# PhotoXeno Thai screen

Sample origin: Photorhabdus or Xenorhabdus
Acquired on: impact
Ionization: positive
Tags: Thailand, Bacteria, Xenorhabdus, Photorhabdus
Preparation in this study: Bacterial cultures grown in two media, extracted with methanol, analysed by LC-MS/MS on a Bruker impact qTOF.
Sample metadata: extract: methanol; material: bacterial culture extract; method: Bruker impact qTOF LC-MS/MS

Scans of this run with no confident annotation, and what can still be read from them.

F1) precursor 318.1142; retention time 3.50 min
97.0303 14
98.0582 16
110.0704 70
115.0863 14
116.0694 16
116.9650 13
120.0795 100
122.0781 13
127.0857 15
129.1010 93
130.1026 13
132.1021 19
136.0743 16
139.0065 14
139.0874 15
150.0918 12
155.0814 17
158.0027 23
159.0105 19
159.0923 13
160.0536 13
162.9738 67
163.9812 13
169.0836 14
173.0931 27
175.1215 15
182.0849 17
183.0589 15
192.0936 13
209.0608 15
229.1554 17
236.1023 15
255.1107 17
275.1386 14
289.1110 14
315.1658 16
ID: By mass alone: 139.0874 C7H11N2O+, 116.0694 C5H10NO2+, 115.0863 C5H11N2O+.

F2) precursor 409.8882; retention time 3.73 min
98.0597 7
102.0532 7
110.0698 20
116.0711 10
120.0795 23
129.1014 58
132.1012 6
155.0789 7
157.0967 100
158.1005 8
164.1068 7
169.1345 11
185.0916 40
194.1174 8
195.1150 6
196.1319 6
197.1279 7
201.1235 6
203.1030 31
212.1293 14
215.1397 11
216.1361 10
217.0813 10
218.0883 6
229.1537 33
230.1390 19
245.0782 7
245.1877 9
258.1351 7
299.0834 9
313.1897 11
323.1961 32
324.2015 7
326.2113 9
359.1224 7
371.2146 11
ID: By mass alone: 169.1345 C9H17N2O+, 116.0711 C5H10NO2+, 102.0532 C4H8NO2+.

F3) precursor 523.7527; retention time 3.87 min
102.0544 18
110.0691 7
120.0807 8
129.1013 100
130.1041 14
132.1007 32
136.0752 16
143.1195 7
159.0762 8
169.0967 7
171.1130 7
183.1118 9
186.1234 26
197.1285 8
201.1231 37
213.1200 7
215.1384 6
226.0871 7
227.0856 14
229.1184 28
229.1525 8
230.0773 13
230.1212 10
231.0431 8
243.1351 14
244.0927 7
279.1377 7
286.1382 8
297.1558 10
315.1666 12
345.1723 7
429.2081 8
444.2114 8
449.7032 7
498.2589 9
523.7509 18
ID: By mass alone: 102.0544 C4H8NO2+.

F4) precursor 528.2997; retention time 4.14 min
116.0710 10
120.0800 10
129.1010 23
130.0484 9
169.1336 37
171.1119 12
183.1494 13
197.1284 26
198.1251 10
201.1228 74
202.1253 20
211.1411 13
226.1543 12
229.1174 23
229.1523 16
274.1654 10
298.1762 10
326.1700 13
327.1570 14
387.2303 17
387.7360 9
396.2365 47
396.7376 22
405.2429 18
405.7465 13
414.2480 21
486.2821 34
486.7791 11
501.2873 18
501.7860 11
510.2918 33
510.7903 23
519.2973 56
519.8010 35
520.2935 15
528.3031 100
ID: Precursor loses H2O to 510.2918, HCN to 501.2873. By mass alone: 116.0710 C5H10NO2+.

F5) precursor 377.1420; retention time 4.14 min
97.0744 7 C5H9N2+
99.0439 5 C5H7O2+
102.0534 7 C4H8NO2+
110.0697 15 C5H8N3+
116.0696 8 C5H10NO2+
120.0800 28 C8H10N+
128.0715 5 C6H10NO2+
129.1013 44 C6H13N2O+
130.0647 5 C9H8N+
130.1061 7
132.0774 5
136.0760 11 C8H10NO+
143.1161 8 C7H15N2O+
155.0811 5 C7H11N2O2+
156.0779 7
157.1340 7
159.0935 6
169.1333 6 C9H17N2O+
172.0855 20 C10H10N3+
188.0712 7 C11H10NO2+
188.1059 5
195.0863 5
198.0654 21 C11H8N3O+
199.0691 6
200.0829 11
226.1560 9
243.0870 100
244.0906 15
244.1660 6
245.0895 5
263.1407 9
331.1289 9
336.1508 6
359.1367 7 C17H19N4O5+
375.1547 7
377.1460 55 C17H21N4O6+ (precursor)
ID: Likely Riboflavin, Cc1cc2nc3c(=O)[nH]c(=O)nc-3n(CC(O)C(O)C(O)CO)c2cc1C (C17H20N4O6, [M+H]+). Confidence 0.75.
Chance of each structure for C17H20N4O6 [M+H]+: Riboflavin, Cc1cc2nc3c(=O)[nH]c(=O)nc-3n(CC(O)C(O)C(O)CO)c2cc1C 0.75; Cc1cc2nc(-c3nnco3)c(=O)n(CC(O)C(O)C(O)CO)c2cc1C 0.08; Cc1cc2nc3[nH]c(=O)n(CC(O)C(O)C(O)CO)c(=O)c3nc2cc1C 0.05; Cc1cccc2c1nc1c(=O)n(C)c(=O)nc-1n2CC(O)C(O)C(O)CO 0.04; none of these 0.08

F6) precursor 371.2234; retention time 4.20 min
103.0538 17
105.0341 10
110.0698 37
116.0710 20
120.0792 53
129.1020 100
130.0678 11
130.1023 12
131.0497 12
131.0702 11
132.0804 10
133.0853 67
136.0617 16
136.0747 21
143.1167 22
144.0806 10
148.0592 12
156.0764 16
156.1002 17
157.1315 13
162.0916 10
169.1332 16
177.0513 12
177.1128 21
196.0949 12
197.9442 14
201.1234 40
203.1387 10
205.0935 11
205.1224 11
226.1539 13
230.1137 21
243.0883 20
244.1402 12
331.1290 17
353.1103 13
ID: By mass alone: 116.0710 C5H10NO2+.

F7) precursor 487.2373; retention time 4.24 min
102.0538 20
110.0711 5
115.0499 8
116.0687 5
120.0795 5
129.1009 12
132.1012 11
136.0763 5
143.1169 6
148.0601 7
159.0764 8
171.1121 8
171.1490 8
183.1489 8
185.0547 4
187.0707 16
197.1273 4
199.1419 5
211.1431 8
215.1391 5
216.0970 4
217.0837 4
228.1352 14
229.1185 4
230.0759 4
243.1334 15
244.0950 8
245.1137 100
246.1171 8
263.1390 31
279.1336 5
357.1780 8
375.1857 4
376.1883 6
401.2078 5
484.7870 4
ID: By mass alone: 116.0687 C5H10NO2+, 102.0538 C4H8NO2+.

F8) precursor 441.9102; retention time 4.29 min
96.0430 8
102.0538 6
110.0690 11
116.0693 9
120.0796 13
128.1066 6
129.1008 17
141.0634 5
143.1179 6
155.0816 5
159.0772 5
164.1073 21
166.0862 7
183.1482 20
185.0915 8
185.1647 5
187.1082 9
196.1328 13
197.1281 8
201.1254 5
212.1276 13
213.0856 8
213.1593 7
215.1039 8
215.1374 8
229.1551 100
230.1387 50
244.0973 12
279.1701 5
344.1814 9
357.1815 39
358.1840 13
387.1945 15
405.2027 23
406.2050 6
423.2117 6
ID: By mass alone: 116.0693 C5H10NO2+, 102.0538 C4H8NO2+.

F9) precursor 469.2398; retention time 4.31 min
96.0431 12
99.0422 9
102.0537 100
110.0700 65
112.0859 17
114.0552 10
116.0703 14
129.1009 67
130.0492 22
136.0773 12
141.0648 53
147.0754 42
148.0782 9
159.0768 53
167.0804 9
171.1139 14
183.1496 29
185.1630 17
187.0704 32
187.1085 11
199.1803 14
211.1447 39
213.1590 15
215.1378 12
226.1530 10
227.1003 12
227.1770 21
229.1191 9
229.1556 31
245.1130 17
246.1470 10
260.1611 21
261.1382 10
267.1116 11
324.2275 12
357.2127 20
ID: By mass alone: 116.0703 C5H10NO2+, 114.0552 C5H8NO2+, 102.0537 C4H8NO2+.

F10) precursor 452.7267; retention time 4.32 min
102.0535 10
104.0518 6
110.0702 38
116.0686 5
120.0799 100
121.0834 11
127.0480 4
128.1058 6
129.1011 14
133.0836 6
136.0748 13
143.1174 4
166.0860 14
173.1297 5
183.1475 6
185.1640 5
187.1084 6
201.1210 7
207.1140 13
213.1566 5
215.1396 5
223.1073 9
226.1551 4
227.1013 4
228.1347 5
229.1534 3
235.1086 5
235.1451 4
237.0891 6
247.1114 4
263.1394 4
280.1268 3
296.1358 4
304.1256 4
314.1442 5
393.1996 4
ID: By mass alone: 116.0686 C5H10NO2+, 102.0535 C4H8NO2+.

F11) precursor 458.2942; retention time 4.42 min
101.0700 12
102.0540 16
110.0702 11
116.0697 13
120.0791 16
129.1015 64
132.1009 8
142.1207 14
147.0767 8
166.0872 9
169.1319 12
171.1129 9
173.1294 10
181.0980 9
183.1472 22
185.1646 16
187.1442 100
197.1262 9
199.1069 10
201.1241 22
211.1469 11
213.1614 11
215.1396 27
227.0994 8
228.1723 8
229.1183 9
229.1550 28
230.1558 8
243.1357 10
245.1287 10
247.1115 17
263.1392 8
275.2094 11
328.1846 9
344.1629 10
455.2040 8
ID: By mass alone: 116.0697 C5H10NO2+, 102.0540 C4H8NO2+, 101.0700 C4H9N2O+.

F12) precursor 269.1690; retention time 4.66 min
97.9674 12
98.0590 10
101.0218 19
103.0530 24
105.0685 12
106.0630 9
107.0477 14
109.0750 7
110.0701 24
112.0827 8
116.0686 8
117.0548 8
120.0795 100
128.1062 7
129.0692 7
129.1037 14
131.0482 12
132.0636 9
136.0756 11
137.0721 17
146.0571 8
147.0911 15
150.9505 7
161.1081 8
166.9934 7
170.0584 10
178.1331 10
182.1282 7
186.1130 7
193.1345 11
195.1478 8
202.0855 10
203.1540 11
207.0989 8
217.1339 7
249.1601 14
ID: Not annotated.

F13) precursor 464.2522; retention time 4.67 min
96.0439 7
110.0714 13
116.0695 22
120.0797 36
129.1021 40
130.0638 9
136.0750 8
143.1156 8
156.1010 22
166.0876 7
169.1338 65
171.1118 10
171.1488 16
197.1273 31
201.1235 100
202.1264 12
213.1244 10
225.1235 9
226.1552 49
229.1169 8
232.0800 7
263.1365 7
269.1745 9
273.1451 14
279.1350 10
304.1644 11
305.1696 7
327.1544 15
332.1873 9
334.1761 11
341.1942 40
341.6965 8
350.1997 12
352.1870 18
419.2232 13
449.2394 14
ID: By mass alone: 116.0695 C5H10NO2+. Formula candidates: C27H34N3O4+, score 0.20.

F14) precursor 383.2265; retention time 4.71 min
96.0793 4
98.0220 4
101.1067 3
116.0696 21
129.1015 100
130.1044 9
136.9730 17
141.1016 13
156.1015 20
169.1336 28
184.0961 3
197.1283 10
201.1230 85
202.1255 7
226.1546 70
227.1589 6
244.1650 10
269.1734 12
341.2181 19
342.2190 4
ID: Precursor loses C2H2O to 341.2181. By mass alone: 116.0696 C5H10NO2+.

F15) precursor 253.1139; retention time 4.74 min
95.0596 19 C5H7N2+
96.0788 17 C6H10N+
103.0523 56 C8H7+
110.0694 17
115.0516 14
119.0599 20 C7H7N2+
120.0427 18 C7H6NO+
120.0799 36 C8H10N+
122.0858 17
123.0874 15
129.1011 25 C6H13N2O+
131.0009 17
133.0741 35 C8H9N2+
134.0811 13
134.9545 67
135.0897 20 C8H11N2+
136.0991 16
147.0910 78 C9H11N2+
149.0217 17 C8H5O3+
161.1079 64 C10H13N2+
162.0539 15 C9H8NO2+
162.1111 15
163.0854 16 C9H11N2O+
163.1230 23 C10H15N2+
165.1050 14
165.1381 19 C10H17N2+
166.9951 15
183.1486 16
191.0848 18
191.1551 22
193.0962 29 C10H13N2O2+
194.0078 16
207.1144 54
235.1079 100 C12H15N2O3+
237.1615 23
251.1731 16
ID: C12H17N2O4+; most likely C12H16N2O4 as [M+H]+. No structure assigned. A better scan would help confirm this. Confidence 0.81.
Chance of each structure for C12H16N2O4 [M+H]+: 3-ethyl-2,5-pyrazinedipropanoic acid, CCc1nc(CCC(=O)O)cnc1CCC(=O)O 0.35; Cc1nc(CCC(=O)O)c(C)nc1CCC(=O)O 0.09; O=C(O)CCCc1cnc(CCCC(=O)O)cn1 (in silico) 0.03; none of these 0.53

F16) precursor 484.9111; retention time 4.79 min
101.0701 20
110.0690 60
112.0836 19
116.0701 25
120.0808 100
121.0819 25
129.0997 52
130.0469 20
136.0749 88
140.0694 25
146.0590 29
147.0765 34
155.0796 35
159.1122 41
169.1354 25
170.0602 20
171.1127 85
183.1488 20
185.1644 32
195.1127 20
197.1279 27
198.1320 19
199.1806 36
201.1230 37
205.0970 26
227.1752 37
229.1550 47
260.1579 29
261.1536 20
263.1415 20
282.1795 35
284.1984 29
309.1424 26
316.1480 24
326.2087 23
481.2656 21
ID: By mass alone: 116.0701 C5H10NO2+, 101.0701 C4H9N2O+.
